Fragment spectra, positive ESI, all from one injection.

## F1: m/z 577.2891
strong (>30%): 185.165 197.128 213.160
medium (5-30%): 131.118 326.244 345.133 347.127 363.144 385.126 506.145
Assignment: Tentative formulas, best first: C31H42N2NaO7+, score 0.09. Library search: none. tR 209 s.

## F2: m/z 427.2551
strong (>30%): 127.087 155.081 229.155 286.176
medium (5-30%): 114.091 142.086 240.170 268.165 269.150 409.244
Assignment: Likely formula C20H34N4O6 ([M+H]+, ion C20H35N4O6+). tR 198 s.
Candidates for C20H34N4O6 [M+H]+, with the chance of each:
- CC(C)CC(NC(=O)C(NC(=O)C1CCCN1)C(C)O)C(=O)N1CCCC1C(=O)O, p=11%
- other, p=89%
Peak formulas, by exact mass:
- 114.091 = C6H12NO+
- 127.087 = C6H11N2O+
- 142.086 = C7H12NO2+
- 155.081 = C7H11N2O2+
- 229.155 = C11H21N2O3+
- 240.170 = C12H22N3O2+
- 268.165 = C13H22N3O3+
- 269.150 = C13H21N2O4+
- 286.176 = C13H24N3O4+
- 409.244 = C20H33N4O5+

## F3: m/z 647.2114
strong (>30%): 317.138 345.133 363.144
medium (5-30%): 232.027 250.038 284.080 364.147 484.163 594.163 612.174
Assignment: Losses from the precursor: H2O + NH3 to 612.174. Tentative formulas, best first: C27H39N2O14S+, score 0.43. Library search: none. tR 206 s.

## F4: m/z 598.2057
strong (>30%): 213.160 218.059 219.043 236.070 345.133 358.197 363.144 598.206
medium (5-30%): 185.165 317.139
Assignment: Tentative formulas, best first: C26H36N3O11S+, score 0.17. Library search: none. tR 208 s.

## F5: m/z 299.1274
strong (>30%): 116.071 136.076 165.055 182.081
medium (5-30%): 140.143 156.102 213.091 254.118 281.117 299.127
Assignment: Tentative composition C18H19O4+. Possibly formed in the source. Much of the strong signal is not assigned to this ion. tR 211 s.

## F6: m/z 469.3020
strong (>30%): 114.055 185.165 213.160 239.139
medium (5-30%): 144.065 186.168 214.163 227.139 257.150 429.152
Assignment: Tentative composition C23H41N4O6+. tR 199 s.
Peak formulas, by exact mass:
- 114.055 = C5H8NO2+
- 144.065 = C6H10NO3+
- 185.165 = C10H21N2O+
- 213.160 = C11H21N2O2+
- 227.139 = C11H19N2O3+
- 239.139 = C12H19N2O3+
- 257.150 = C12H21N2O4+

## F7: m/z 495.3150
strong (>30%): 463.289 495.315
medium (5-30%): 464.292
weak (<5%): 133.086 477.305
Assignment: Tentative composition C23H44N4NaO6+. This ion alone may not settle the call. tR 200 s.
Peak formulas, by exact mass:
- 463.289 = C22H40N4NaO5+
- 477.305 = C23H42N4NaO5+
- 495.315 = C23H44N4NaO6+ (precursor)

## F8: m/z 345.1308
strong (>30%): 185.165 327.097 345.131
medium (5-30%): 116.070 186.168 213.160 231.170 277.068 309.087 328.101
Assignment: Low-mass fragments fit 116.070 C5H10NO2+. Tentative formulas, best first: C15H25N2O3S2+, score 0.31. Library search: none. tR 201 s.

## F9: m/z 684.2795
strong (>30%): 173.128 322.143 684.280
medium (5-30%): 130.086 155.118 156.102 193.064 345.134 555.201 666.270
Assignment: Losses from the precursor: H2O to 666.270. Low-mass fragments fit 156.102 C8H14NO2+, 155.118 C8H15N2O+. No formula scored well. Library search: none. tR 204 s.

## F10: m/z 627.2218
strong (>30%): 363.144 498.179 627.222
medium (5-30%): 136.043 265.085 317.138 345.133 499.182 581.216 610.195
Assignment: Likely formula C28H38N2O12S ([M+H]+, ion C28H39N2O12S+). tR 197 s.
Peak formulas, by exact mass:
- 136.043 = C4H10NO2S+
- 498.179 = C23H32NO9S+
- 581.216 = C27H37N2O10S+
- 610.195 = C28H36NO12S+
- 627.222 = C28H39N2O12S+ (precursor)

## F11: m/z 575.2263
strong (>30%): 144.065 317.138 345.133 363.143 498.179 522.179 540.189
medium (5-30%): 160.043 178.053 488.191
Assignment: Losses from the precursor: H2O + NH3 to 540.189. Low-mass fragments fit 144.065 C6H10NO3+. No formula scored well. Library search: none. tR 216 s.

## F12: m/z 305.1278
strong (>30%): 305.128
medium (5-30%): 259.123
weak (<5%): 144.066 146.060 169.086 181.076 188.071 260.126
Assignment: Likely formula C19H16N2O2 ([M+H]+, ion C19H17N2O2+). tR 214 s.
Candidates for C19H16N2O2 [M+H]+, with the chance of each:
- 2,2-bis(1H-indol-3-yl)propanoic acid, CC(C(=O)O)(c1c[nH]c2ccccc12)c1c[nH]c2ccccc12, p=8%
- 2-(Indol-3-ylmethyl)indol-3-ylacetic acid, O=C(O)Cc1c(Cc2c[nH]c3ccccc23)[nH]c2ccccc12, p=5%
- other, p=87%
Peak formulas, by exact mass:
- 188.071 = C11H10NO2+
- 259.123 = C18H15N2+
- 305.128 = C19H17N2O2+ (precursor)

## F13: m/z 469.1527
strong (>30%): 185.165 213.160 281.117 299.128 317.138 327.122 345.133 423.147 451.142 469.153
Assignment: Losses from the precursor: H2O to 451.142, CH2O2 to 423.147. Tentative formulas, best first: C25H26ClN2O5+, score 0.16. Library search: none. tR 201 s.

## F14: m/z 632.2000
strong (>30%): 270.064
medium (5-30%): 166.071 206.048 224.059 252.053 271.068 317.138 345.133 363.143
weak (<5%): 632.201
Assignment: Tentative formulas, best first: C27H38NO14S+, score 0.11. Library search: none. tR 211 s.

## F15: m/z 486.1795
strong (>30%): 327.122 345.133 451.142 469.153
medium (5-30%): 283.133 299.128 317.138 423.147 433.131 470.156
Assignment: Losses from the precursor: NH3 to 469.153, H2O + NH3 to 451.142. Tentative formulas, best first: C25H29ClN3O5+, score 0.20; C22H29FNO10+, score 0.14. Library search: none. tR 202 s.

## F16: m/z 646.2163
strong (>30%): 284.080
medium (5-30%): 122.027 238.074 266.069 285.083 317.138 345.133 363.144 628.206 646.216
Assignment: Likely formula C28H39NO14S ([M+H]+, ion C28H40NO14S+). This scan alone may not settle the call. tR 209 s.
Peak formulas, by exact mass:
- 122.027 = C3H8NO2S+
- 238.074 = C8H16NO5S+
- 266.069 = C9H16NO6S+
- 284.080 = C9H18NO7S+
- 628.206 = C28H38NO13S+
- 646.216 = C28H40NO14S+ (precursor)

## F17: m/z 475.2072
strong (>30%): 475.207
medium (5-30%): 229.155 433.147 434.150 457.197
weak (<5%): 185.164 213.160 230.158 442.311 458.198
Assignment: Losses from the precursor: H2O to 457.197. No formula scored well. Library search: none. tR 205 s.

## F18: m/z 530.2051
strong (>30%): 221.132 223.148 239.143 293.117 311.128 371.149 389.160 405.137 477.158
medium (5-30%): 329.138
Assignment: No formula scored well. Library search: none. tR 212 s.

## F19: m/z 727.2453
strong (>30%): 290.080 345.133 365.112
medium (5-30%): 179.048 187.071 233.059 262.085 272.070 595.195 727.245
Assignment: Tentative formulas, best first: C34H39N4O14+, score 0.14. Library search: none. tR 208 s.

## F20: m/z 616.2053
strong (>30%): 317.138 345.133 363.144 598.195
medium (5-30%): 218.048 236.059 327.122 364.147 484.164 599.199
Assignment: Losses from the precursor: H2O to 598.195, C5H8O4 to 484.164. Tentative formulas, best first: C37H28F2N3O4+, score 0.86. The first would be C37H27F2N3O4 as [M+H]+. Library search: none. tR 204 s.

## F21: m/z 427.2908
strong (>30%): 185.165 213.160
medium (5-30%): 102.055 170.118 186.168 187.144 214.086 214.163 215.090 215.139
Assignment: Tentative composition C21H39N4O5+. tR 207 s.
Peak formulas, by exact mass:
- 102.055 = C4H8NO2+
- 170.118 = C9H16NO2+
- 185.165 = C10H21N2O+
- 187.144 = C9H19N2O2+
- 213.160 = C11H21N2O2+
- 214.086 = C13H12NO2+
- 215.139 = C10H19N2O3+

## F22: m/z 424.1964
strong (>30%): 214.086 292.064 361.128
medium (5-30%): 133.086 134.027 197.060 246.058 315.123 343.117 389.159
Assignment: Composition C21H30NO8+; not identified further. This scan alone may not settle the call. tR 206 s.
Peak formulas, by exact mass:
- 133.086 = C6H13O3+
- 197.060 = C13H9O2+
- 214.086 = C13H12NO2+
- 315.123 = C18H19O5+
- 343.117 = C19H19O6+
- 361.128 = C19H21O7+
- 389.159 = C21H25O7+

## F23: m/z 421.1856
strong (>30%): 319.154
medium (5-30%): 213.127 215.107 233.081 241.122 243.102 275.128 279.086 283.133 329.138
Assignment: Likely formula C22H28O8 ([M+H]+, ion C22H29O8+). tR 204 s.
Peak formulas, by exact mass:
- 213.127 = C15H17O+
- 215.107 = C14H15O2+
- 233.081 = C13H13O4+
- 241.122 = C16H17O2+
- 243.102 = C15H15O3+
- 275.128 = C16H19O4+
- 279.086 = C14H15O6+
- 283.133 = C18H19O3+
- 319.154 = C18H23O5+
- 329.138 = C19H21O5+

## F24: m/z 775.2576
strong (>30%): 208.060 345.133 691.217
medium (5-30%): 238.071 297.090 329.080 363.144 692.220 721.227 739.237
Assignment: Losses from the precursor: 2 H2O to 739.237, 3 H2O to 721.227. No formula scored well. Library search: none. tR 215 s.

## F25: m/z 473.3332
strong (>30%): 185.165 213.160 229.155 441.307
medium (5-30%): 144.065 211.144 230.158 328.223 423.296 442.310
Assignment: Tentative composition C23H45N4O6+. tR 200 s.
Peak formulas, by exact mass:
- 144.065 = C6H10NO3+
- 185.165 = C10H21N2O+
- 211.144 = C11H19N2O2+
- 213.160 = C11H21N2O2+
- 229.155 = C11H21N2O3+
- 328.223 = C16H30N3O4+
- 423.296 = C22H39N4O4+
- 441.307 = C22H41N4O5+

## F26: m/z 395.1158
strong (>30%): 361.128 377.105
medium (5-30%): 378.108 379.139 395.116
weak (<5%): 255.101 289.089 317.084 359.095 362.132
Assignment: Losses from the precursor: H2O to 377.105, H2S to 361.128. Tentative formulas, best first: C19H23O7S+, score 0.83. If C19H23O7S+: fragments: 377.105 C19H21O6S+, 361.128 C19H21O7+. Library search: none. tR 213 s.

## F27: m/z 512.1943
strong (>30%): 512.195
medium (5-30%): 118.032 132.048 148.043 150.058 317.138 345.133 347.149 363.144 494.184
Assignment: Losses from the precursor: H2O to 494.184. Tentative formulas, best first: C24H34NO9S+, score 0.84. If C24H34NO9S+: fragment formulas: 494.184 C24H32NO8S+, 347.149 C19H23O6+, 150.058 C5H12NO2S+, 148.043 C5H10NO2S+, 132.048 C5H10NOS+, 118.032 C4H8NOS+. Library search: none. tR 198 s.

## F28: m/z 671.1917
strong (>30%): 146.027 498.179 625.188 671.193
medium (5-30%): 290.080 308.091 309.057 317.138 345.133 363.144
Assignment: Losses from the precursor: CH2O2 to 625.188. Tentative formulas, best first: C32H35N2O12S+, score 0.20. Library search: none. tR 211 s.

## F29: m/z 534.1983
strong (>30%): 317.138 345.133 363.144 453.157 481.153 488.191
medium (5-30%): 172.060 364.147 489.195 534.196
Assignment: Losses from the precursor: CH2O2 to 488.191. Tentative formulas, best first: C27H36NO6S2+, score 0.19. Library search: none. tR 214 s.

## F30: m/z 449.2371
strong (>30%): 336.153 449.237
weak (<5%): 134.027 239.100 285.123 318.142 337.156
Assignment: Likely formula C20H34N4O6 ([M+Na]+, ion C20H34N4NaO6+). This ion alone may not settle the call. tR 198 s.
Peak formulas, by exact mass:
- 239.100 = C9H16N2NaO4+
- 336.153 = C14H23N3NaO5+
- 449.237 = C20H34N4NaO6+ (precursor)

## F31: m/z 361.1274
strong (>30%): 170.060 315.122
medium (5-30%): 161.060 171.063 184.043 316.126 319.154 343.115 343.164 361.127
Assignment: Tentative composition C19H21O7+. tR 203 s.

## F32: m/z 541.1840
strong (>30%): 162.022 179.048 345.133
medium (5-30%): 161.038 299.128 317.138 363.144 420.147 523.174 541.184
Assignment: Tentative formulas, best first: C24H33N2O10S+, score 0.11. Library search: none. tR 207 s.

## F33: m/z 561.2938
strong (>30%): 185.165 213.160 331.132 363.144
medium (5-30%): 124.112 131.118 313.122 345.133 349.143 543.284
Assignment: Losses from the precursor: H2O to 543.284. Low-mass fragments fit 124.112 C8H14N+. Tentative formulas, best first: C31H42N2NaO6+, score 0.28. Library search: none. tR 213 s.

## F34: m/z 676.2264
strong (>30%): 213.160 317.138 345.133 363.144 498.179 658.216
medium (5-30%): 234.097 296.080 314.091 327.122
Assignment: Tentative composition C36H35N3NaO9+. tR 210 s.
Peak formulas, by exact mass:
- 213.160 = C11H21N2O2+
- 234.097 = C9H16NO6+
- 296.080 = C17H11N3NaO+
- 314.091 = C17H13N3NaO2+
- 327.122 = C19H19O5+
- 658.216 = C36H33N3NaO8+

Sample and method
Source: Streptomyces sp.
Mass spectrometer: Q Exactive
Preparation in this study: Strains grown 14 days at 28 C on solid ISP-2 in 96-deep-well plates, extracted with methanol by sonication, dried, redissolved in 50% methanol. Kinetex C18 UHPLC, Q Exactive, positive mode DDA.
Time: 14 days
Method: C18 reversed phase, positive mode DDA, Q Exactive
Extract: methanol
Material: culture extract
Medium: ISP-2 agar
Project: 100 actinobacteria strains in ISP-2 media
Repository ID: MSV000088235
